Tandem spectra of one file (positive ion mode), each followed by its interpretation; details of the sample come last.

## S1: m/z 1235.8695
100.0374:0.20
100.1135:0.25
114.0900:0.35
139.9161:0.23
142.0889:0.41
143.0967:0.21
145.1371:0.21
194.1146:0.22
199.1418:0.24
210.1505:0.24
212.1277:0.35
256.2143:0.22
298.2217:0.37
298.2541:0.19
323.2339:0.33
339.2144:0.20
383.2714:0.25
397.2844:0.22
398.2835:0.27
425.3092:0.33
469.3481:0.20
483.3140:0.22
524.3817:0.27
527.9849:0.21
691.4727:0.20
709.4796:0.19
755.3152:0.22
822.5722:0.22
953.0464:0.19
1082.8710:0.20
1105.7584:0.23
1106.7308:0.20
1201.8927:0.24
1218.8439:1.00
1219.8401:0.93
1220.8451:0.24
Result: Ion C62H115N12O13+, likely [M+NH4]+ of C62H111N11O13; structure open. Eluted at 7.7 min.
Chance of each structure for C62H111N11O13 [M+NH4]+: 0.05 CC=CCC(C)C(O)C1C(=O)NC(CC)C(=O)N(C)CC(=O)N(C)C(CC(C)C)C(=O)NC(C)(C(C)O)C(=O)N(C)C(CC(C)C)C(=O)NC(C)C(=O)NC(C)C(=O)N(C)C(CC(C)C)C(=O)N(C)C(CC(C)C)C(=O)N(C)C(C(C)C)C(=O)N1C | 0.04 Cyclosporin C, CC=CCC(C)C(O)C1C(=O)NC(C(C)O)C(=O)N(C)CC(=O)N(C)C(CC(C)C)C(=O)NC(C(C)C)C(=O)N(C)C(CC(C)C)C(=O)NC(C)C(=O)NC(C)C(=O)N(C)C(CC(C)C)C(=O)N(C)C(CC(C)C)C(=O)N(C)C(C(C)C)C(=O)N1C | 0.03 CC=CCC(C)C(O)C1C(=O)NC(CC)C(=O)N(C)CC(=O)N(C)C(CC(C)C)C(=O)NC(C(C)C)C(=O)N(C)C(CC(C)C)C(=O)NC(C)C(=O)NC(C)C(=O)N(C)C(CC(C)C)C(=O)N(C)C(CC(C)C)C(=O)N(C)C(O)(C(C)C)C(=O)N1C | 0.88 none of these
Peak assignments: 210.1505 C12H20NO2+ | 212.1277 C11H18NO3+ | 256.2143 C12H26N5O+ | 298.2541 C21H32N+ | 1218.8439 C62H112N11O13+ | 1219.8401 C61H111N12O13+

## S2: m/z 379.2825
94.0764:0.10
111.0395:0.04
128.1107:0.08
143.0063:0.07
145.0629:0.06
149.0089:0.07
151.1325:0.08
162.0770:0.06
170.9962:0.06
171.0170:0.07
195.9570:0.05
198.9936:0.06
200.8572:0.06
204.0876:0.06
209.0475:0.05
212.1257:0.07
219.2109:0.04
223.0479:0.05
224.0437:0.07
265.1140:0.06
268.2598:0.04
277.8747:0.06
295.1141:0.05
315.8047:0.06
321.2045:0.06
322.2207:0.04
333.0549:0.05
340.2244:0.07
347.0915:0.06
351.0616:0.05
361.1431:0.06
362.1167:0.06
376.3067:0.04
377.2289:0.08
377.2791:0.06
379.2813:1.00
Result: Ion formula C21H40NaO4+; adduct and structure open. This ion alone may not settle the call. Eluted at 8.2 min.

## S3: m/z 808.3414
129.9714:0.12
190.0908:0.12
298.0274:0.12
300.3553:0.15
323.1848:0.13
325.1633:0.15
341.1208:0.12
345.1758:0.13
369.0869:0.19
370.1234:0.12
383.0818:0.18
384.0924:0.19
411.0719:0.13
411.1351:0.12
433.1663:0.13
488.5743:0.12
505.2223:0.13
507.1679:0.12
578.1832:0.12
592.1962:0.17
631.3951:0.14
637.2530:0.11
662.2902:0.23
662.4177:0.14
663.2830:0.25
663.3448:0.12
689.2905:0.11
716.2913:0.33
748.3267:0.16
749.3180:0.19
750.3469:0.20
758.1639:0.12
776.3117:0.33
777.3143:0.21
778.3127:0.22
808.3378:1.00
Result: Tentatively Rifaximin, COC1C=COC2(C)Oc3c(C)c(O)c4c(O)c(c5c(nc6cc(C)ccn65)c4c3C2=O)NC(=O)C(C)=CC=CC(C)C(O)C(C)C(O)C(C)C(OC(C)=O)C1C (C43H51N3O11, [M+Na]+). Eluted at 7.8 min.
Chance of each structure for C43H51N3O11 [M+Na]+: 0.70 Rifaximin, COC1C=COC2(C)Oc3c(C)c(O)c4c(O)c(c5c(nc6cc(C)ccn65)c4c3C2=O)NC(=O)C(C)=CC=CC(C)C(O)C(C)C(O)C(C)C(OC(C)=O)C1C | 0.08 COC1C=COC2(C)Oc3c(C)c(O)c4c(c3C2=O)C(N)=C(Nc2ccccc2)C(=NC(=O)C(C)=CC=CC(C)C(O)C(C)C(O)C(C)C(OC(C)=O)C1C)C4=O | 0.04 COC1C=COC2(C)Oc3c(C)c(O)c4c(O)c(c5c(nc6ccc(C)cn65)c4c3C2=O)NC(=O)C(C)=CC=CC(C)C(O)C(C)C(O)C(C)C(OC(C)=O)C1C | 0.04 COC1C=COC2(C)Oc3c(C)c(O)c4c(O)c(c5c(nc6c(C)cccn65)c4c3C2=O)NC(=O)C(C)=CC=CC(C)C(O)C(C)C(O)C(C)C(OC(C)=O)C1C | 0.03 COC(=O)C1C(C)C(OC)C=COC2(C)Oc3c(C)c(O)c4c(O)c(c5c(nc6cc(C)ccn65)c4c3C2=O)NC(=O)C(C)=CC=CC(C)C(O)C(C)C(O)C1C | 0.11 none of these
Peak assignments: 748.3267 C43H46N3O9+ | 776.3117 C42H47N3NaO10+ | 808.3378 C43H51N3NaO11+ (precursor)

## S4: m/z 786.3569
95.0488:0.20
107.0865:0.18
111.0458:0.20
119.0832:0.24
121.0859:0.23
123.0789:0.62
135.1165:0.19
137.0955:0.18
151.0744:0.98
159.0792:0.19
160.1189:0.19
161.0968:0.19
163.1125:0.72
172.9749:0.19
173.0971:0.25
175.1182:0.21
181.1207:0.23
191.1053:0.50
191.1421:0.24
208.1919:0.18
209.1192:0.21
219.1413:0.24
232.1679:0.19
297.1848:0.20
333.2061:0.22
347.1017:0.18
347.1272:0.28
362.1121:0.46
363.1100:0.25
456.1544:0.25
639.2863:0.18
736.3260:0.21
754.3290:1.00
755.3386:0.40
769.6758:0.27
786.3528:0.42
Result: Tentatively Rifaximin, COC1C=COC2(C)Oc3c(C)c(O)c4c(O)c(c5c(nc6cc(C)ccn65)c4c3C2=O)NC(=O)C(C)=CC=CC(C)C(O)C(C)C(O)C(C)C(OC(C)=O)C1C (C43H51N3O11, [M+H]+). Eluted at 10.3 min.
Chance of each structure for C43H51N3O11 [M+H]+: 0.65 Rifaximin, COC1C=COC2(C)Oc3c(C)c(O)c4c(O)c(c5c(nc6cc(C)ccn65)c4c3C2=O)NC(=O)C(C)=CC=CC(C)C(O)C(C)C(O)C(C)C(OC(C)=O)C1C | 0.13 COC1C=COC2(C)Oc3c(C)c(O)c4c(c3C2=O)C(N)=C(Nc2ccccc2)C(=NC(=O)C(C)=CC=CC(C)C(O)C(C)C(O)C(C)C(OC(C)=O)C1C)C4=O | 0.04 COC(=O)C1C(C)C(OC)C=COC2(C)Oc3c(C)c(O)c4c(O)c(c5c(nc6cc(C)ccn65)c4c3C2=O)NC(=O)C(C)=CC=CC(C)C(O)C(C)C(O)C1C | 0.04 CCc1ccn2c(c1)nc1c3c4c5cc(O)c3c(O)c(c12)NC(=O)C(C)=CC=CC(C)C(O)C(C)C(O)C(C)C(OC(C)=O)C(C)C(OC)C=COC(C)(O5)C4=O | 0.14 none of these
Peak assignments: 95.0488 C6H7O+ | 107.0865 C8H11+ | 121.0859 C5H13O3+ | 135.1165 C10H15+ | 137.0955 C9H13O+ | 151.0744 C9H11O2+ | 161.0968 C11H13O+ | 163.1125 C11H15O+ | 173.0971 C12H13O+ | 191.1421 C13H19O+ | 232.1679 C15H22NO+ | 297.1848 C20H25O2+ | 333.2061 C20H29O4+ | 347.1017 C20H15N2O4+ | 362.1121 C20H16N3O4+ | 456.1544 C26H22N3O5+ | 736.3260 C42H46N3O9+ | 754.3290 C42H48N3O10+ | 786.3528 C43H52N3O11+ (precursor)

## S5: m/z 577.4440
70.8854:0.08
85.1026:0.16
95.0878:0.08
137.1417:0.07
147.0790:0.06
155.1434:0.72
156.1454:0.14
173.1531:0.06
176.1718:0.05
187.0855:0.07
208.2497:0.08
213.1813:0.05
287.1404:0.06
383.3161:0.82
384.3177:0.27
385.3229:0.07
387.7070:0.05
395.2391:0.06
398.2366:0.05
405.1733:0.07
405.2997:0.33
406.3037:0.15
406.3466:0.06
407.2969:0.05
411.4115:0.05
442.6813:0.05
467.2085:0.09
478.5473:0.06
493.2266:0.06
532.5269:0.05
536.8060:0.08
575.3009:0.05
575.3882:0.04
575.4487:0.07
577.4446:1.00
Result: Ion formula probably C33H62NaO6+. Eluted at 11.3 min.
Peak assignments: 155.1434 C10H19O+ | 173.1531 C10H21O2+ | 395.2391 C20H36NaO6+ | 405.2997 C23H42NaO4+ | 577.4446 C33H62NaO6+ (precursor)

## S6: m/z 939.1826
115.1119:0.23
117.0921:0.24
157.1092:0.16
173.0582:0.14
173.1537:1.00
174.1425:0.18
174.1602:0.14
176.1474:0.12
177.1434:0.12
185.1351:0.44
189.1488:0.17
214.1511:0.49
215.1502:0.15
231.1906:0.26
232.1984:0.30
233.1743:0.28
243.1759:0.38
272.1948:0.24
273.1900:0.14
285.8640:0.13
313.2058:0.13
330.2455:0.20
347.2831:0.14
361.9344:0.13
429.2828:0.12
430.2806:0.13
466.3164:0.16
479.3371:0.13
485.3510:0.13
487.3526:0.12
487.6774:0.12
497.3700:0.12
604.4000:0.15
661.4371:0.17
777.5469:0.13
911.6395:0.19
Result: Low-mass fragments fit 174.1602 C8H20N3O+, 117.0921 C6H13O2+. No confident formula. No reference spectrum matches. Eluted at 11.0 min.

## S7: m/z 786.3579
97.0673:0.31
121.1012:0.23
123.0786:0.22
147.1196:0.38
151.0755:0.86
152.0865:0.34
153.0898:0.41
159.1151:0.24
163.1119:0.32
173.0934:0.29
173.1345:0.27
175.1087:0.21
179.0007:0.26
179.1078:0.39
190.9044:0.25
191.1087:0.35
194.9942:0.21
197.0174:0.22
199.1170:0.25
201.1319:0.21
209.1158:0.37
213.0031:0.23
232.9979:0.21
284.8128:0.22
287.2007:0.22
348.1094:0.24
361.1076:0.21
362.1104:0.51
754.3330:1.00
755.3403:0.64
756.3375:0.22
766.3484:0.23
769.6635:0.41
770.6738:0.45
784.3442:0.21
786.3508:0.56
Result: Neutral losses: HF to 766.3484, CH4O to 754.3330. Low-mass fragments fit 121.1012 C9H13+. No confident formula. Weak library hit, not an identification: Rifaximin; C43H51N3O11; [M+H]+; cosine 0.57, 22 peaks. Eluted at 9.7 min.

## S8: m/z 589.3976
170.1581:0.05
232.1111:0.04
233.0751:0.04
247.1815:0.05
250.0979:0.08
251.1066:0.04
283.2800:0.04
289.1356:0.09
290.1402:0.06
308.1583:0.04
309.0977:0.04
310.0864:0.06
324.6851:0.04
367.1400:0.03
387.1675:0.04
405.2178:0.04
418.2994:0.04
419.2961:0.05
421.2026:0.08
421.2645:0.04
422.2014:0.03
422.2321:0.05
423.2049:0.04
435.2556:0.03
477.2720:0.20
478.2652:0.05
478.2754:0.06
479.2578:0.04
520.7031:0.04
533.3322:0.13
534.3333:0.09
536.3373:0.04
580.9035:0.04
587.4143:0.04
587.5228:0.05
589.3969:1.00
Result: Ion formula probably C33H57N4OS2+. Eluted at 11.3 min.
Chance of each structure for C33H56N4OS2 [M+H]+: 0.43 CCCCCCCCSc1nc(Nc2cc(C(C)(C)C)c(O)c(C(C)(C)C)c2)nc(SCCCCCCCC)n1 | 0.57 none of these
Peak assignments: 232.1111 C17H14N+ | 233.0751 C12H13N2OS+ | 250.0979 C15H12N3O+ | 422.2321 C22H36N3OS2+ | 477.2720 C25H41N4OS2+ | 533.3322 C29H49N4OS2+ | 589.3969 C33H57N4OS2+ (precursor)

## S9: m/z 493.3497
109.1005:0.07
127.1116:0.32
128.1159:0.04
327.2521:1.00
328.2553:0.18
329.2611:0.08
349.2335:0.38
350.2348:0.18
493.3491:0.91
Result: Ion formula probably C27H50NaO6+. Eluted at 9.8 min.
Peak assignments: 109.1005 C8H13+ | 127.1116 C8H15O+ | 349.2335 C19H34NaO4+ | 493.3491 C27H50NaO6+ (precursor)

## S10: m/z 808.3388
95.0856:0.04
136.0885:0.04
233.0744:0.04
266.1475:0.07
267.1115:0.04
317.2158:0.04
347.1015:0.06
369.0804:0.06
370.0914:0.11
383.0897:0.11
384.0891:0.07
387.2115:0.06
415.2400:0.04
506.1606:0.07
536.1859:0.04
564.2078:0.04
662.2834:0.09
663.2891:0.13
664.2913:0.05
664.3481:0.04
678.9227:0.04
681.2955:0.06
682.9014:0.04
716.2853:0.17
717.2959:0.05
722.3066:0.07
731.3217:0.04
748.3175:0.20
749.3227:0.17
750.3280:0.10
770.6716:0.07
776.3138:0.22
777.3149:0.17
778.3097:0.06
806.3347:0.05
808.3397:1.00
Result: Tentatively Rifaximin, COC1C=COC2(C)Oc3c(C)c(O)c4c(O)c(c5c(nc6cc(C)ccn65)c4c3C2=O)NC(=O)C(C)=CC=CC(C)C(O)C(C)C(O)C(C)C(OC(C)=O)C1C (C43H51N3O11, [M+Na]+). Eluted at 9.2 min.
Chance of each structure for C43H51N3O11 [M+Na]+: 0.69 Rifaximin, COC1C=COC2(C)Oc3c(C)c(O)c4c(O)c(c5c(nc6cc(C)ccn65)c4c3C2=O)NC(=O)C(C)=CC=CC(C)C(O)C(C)C(O)C(C)C(OC(C)=O)C1C | 0.08 COC1C=COC2(C)Oc3c(C)c(O)c4c(c3C2=O)C(N)=C(Nc2ccccc2)C(=NC(=O)C(C)=CC=CC(C)C(O)C(C)C(O)C(C)C(OC(C)=O)C1C)C4=O | 0.07 COC1C=COC2(C)Oc3c(C)c(O)c4c(O)c(c5c(nc6c(C)cccn65)c4c3C2=O)NC(=O)C(C)=CC=CC(C)C(O)C(C)C(O)C(C)C(OC(C)=O)C1C | 0.05 CCc1ccn2c(c1)nc1c3c4c5cc(O)c3c(O)c(c12)NC(=O)C(C)=CC=CC(C)C(O)C(C)C(O)C(C)C(OC(C)=O)C(C)C(OC)C=COC(C)(O5)C4=O | 0.04 COC1C=COC2(C)Oc3c(C)c(O)c4c(O)c(c5c(nc6ccc(C)cn65)c4c3C2=O)NC(=O)C(C)=CC=CC(C)C(O)C(C)C(O)C(C)C(OC(C)=O)C1C | 0.07 none of these
Peak assignments: 95.0856 C7H11+ | 233.0744 C6H14N2NaO6+ | 662.2834 C37H41N3NaO7+ | 748.3175 C41H47N3NaO9+ | 750.3280 C42H49NNaO10+ | 776.3138 C42H47N3NaO10+

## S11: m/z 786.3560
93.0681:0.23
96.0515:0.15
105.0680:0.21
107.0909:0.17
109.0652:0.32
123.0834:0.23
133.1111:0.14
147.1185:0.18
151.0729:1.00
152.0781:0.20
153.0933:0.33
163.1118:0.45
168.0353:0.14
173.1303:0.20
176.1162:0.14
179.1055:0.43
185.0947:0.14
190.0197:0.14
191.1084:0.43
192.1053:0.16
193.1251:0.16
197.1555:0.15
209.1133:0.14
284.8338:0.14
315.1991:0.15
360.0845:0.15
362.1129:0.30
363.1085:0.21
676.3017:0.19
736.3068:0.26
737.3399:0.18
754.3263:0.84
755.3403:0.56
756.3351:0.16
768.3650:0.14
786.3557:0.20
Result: [M+H]+ of C43H51N3O11, probably Rifaximin, COC1C=COC2(C)Oc3c(C)c(O)c4c(O)c(c5c(nc6cc(C)ccn65)c4c3C2=O)NC(=O)C(C)=CC=CC(C)C(O)C(C)C(O)C(C)C(OC(C)=O)C1C. Eluted at 8.5 min.

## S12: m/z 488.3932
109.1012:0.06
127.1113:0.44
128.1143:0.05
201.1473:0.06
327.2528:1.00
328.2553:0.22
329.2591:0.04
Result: Ion formula probably C27H54NO6+. Eluted at 9.9 min.
Peak assignments: 109.1012 C8H13+ | 127.1113 C8H15O+ | 201.1473 C11H21O3+ | 327.2528 C19H35O4+

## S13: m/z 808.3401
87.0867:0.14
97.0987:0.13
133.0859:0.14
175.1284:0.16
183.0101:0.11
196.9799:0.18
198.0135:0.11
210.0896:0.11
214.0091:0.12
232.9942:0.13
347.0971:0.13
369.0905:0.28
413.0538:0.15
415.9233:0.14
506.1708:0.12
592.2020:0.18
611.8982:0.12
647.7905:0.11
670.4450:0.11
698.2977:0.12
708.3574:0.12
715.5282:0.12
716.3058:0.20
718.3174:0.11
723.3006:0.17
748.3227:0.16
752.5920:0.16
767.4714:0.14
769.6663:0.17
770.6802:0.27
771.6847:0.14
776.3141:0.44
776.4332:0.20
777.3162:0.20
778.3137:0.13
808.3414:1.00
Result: Tentatively Rifaximin, COC1C=COC2(C)Oc3c(C)c(O)c4c(O)c(c5c(nc6cc(C)ccn65)c4c3C2=O)NC(=O)C(C)=CC=CC(C)C(O)C(C)C(O)C(C)C(OC(C)=O)C1C (C43H51N3O11, [M+Na]+). Eluted at 10.2 min.

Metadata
Acquired on: maXis
This injection: dose: 5uM; method: maXis, positive mode; material: 137 standards mixture; run type: standard
Project: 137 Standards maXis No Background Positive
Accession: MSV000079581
